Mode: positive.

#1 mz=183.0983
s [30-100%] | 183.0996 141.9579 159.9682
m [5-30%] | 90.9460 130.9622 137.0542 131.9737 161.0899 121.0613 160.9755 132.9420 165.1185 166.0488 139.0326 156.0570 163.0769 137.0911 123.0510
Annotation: Reads as inorganic or metal-containing ion. This scan alone may not settle the call. Confidence 0.78. Retention time: 0.7 min.

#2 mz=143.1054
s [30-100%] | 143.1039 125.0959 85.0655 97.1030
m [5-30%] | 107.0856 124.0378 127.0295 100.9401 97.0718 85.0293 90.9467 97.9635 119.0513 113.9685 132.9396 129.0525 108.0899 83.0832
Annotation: Precursor loses C2H4O2 to 83.0832. Fragments with one fitting formula: 125.0959 C8H13O+. Retention time: 0.7 min.

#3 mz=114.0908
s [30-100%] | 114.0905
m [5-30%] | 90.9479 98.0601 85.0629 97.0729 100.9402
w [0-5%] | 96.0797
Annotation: Ion formula C6H12NO+; adduct and structure open. This scan alone may not settle the call. Retention time: 0.8 min.

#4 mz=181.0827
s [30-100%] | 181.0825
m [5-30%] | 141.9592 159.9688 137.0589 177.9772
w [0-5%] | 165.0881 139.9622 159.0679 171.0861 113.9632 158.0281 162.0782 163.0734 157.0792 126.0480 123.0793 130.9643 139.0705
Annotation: Best ion formula, uncertain: C8H14NaO3+. This scan alone may not settle the call. Retention time: 0.9 min.

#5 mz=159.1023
s [30-100%] | 141.0904 [C8H13O2+ loss of H2O] 97.0645 [C6H9O+ loss of C2H6O2]
m [5-30%] | 99.0784 159.0994 [precursor] 116.9760 123.0772 146.9594 146.0223 148.9589 98.0670 114.0926 151.0364 128.9497 140.0348 142.0949 134.9378
w [0-5%] | 131.0800 125.0021
Annotation: C8H15O3+; most likely C8H14O3 as [M+H]+. No structure assigned. This scan alone may not settle the call. Confidence 0.81. Retention time: 1.0 min.

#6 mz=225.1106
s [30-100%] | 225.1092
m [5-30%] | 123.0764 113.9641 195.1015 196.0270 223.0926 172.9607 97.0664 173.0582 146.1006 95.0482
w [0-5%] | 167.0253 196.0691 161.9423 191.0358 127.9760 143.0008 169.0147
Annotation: Best ion formula, uncertain: C10H18NaO4+. This scan alone may not settle the call. Retention time: 1.1 min.

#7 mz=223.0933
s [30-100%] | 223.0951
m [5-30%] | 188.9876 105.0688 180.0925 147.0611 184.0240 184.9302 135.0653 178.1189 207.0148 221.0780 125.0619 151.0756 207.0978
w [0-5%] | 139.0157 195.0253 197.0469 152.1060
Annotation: Best ion formula, uncertain: C10H16NaO4+. This scan alone may not settle the call. Retention time: 1.1 min.

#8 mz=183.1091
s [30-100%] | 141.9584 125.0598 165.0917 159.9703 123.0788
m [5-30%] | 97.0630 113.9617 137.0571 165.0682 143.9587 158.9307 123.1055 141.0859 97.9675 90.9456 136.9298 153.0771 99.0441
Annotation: No annotation. Retention time: 1.2 min.

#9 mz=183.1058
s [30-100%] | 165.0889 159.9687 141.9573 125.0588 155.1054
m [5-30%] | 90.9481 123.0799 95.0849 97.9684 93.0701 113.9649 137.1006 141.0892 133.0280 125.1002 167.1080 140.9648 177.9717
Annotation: Precursor loses CH2O2 to 137.1006. Retention time: 1.3 min.

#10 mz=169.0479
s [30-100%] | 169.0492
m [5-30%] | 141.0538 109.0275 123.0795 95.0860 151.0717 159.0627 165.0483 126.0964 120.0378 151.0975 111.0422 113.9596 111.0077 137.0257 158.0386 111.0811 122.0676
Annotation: Precursor loses CO to 141.0538, C2H4O2 to 109.0275. Fragments with one fitting formula: 111.0077 C5H3O3+. Retention time: 1.3 min.

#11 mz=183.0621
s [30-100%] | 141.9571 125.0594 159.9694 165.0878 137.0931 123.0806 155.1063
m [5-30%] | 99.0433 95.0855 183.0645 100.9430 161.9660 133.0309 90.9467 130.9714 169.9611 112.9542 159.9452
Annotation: No annotation. Retention time: 1.3 min.

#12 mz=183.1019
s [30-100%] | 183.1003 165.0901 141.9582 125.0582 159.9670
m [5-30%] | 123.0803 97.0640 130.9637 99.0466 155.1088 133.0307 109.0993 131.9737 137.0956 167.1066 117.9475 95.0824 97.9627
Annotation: Ion formula C10H15O3+; adduct and structure open. Retention time: 1.3 min.

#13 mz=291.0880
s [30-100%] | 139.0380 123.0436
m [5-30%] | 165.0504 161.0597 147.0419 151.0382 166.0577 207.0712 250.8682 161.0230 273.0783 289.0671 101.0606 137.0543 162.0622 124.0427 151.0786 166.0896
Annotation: Ranked ion formulas (unconfirmed): C14H16N2O3P+ (49% of fragment height). Retention time: 1.4 min.

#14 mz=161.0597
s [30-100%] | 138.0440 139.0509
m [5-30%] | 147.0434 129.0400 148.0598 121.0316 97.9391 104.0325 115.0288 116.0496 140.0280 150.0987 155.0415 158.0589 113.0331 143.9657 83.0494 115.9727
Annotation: Fragments with one fitting formula: 116.0496 C8H6N+, 83.0494 C5H7O+. Retention time: 1.4 min.

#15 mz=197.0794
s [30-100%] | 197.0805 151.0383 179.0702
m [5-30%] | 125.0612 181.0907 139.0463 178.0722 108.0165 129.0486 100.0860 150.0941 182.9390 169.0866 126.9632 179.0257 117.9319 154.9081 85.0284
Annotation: Precursor loses C2H6O to 151.0383. Fragments with one fitting formula: 100.0860 C4H10N3+, 85.0284 C4H5O2+. Retention time: 1.8 min.

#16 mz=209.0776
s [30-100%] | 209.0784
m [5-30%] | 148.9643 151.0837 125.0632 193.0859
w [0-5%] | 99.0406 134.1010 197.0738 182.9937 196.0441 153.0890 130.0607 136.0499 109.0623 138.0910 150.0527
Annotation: Best ion formula, uncertain: C9H14NaO4+. This scan alone may not settle the call. Retention time: 1.8 min.

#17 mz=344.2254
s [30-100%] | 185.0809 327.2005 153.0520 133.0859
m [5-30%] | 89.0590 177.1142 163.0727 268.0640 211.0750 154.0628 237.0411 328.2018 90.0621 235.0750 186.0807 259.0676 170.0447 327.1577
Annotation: Fragments with one fitting formula: 133.0859 C6H13O3+, 89.0590 C4H9O2+. Possible markers: 133.0859 (polyethylene glycol unit), 89.0590 (polyethylene glycol unit). Retention time: 1.9 min.

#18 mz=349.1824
s [30-100%] | 349.1829 [precursor]
m [5-30%] | 185.0791 [C7H14NaO4+] 153.0534 [C8H9O3+]
w [0-5%] | 186.0843 154.0594 211.0771 125.0552 268.0674
Annotation: Likely heptaethylene glycol, OCCOCCOCCOCCOCCOCCOCCO or a close isomer (C14H30O8, [M+Na]+). This ion alone may not settle the call. Confidence 0.72. Retention time: 2.0 min.

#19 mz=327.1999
s [30-100%] | 327.2017 [precursor] 133.0847 [C6H13O3+] 89.0590 [C4H9O2+] 177.1115 [C8H17O4+] 325.1511
m [5-30%] | 154.0556 283.2078 239.1481 [C10H23O6+ loss of C4H8O2] 149.0958 [C10H13O+] 240.1471 87.0420 221.1407 84.0430 103.0372 132.9581 134.0852 325.2435 97.0636 [C6H9O+]
Annotation: [M+H]+ of C14H30O8; best candidate, uncertain: heptaethylene glycol, OCCOCCOCCOCCOCCOCCOCCO. This scan alone may not settle the call. Confidence 0.59. Retention time: 2.0 min.
Candidates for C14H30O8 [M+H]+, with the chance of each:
  heptaethylene glycol, OCCOCCOCCOCCOCCOCCOCCO: 0.59
  not listed: 0.41

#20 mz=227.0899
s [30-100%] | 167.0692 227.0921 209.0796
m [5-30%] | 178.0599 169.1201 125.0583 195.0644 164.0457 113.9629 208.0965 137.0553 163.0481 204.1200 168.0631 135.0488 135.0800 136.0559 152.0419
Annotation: Precursor loses H2O to 209.0796, CH4O to 195.0644, C2H4O2 to 167.0692. Retention time: 2.0 min.

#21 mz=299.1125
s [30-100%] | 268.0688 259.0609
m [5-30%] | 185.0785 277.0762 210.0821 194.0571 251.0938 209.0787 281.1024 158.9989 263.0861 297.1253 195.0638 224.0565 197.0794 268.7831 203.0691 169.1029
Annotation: Best ion formula, uncertain: C14H19O7+. This ion alone may not settle the call. Some main peaks are unassigned, so the spectrum may be mixed. Retention time: 2.0 min.

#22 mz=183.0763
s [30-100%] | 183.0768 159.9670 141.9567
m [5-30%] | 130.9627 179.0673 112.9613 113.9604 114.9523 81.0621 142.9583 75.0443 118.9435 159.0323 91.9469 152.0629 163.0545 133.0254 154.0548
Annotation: Fragments with one fitting formula: 75.0443 C3H7O2+. Retention time: 2.1 min.

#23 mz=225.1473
s [30-100%] | 123.1163 [C9H15+] 207.1378 [C13H19O2+ loss of H2O] 85.0288 [C4H5O2+] 225.1452 155.0683 121.0992
m [5-30%] | 181.0445 147.1097 105.0679 149.0942 219.1344 140.0699 165.0888 183.1373 [C11H19O2+ loss of C2H2O] 140.0427 207.0459 151.0747 [C9H11O2+ loss of C4H10O] 161.0281
Annotation: C13H21O3+; most likely C13H20O3 as [M+H]+. No structure assigned. This scan alone may not settle the call. Confidence 0.81. Retention time: 2.1 min.

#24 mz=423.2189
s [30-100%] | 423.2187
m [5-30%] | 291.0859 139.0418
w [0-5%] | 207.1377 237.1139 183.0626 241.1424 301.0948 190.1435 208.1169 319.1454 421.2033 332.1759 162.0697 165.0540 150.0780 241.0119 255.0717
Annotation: Best ion formula, uncertain: C17H36NaO10+. This ion alone may not settle the call. Retention time: 2.1 min.

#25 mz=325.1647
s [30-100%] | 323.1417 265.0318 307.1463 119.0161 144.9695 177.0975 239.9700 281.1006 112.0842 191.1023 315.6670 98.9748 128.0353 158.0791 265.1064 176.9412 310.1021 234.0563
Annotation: Unknown. Retention time: 2.1 min.
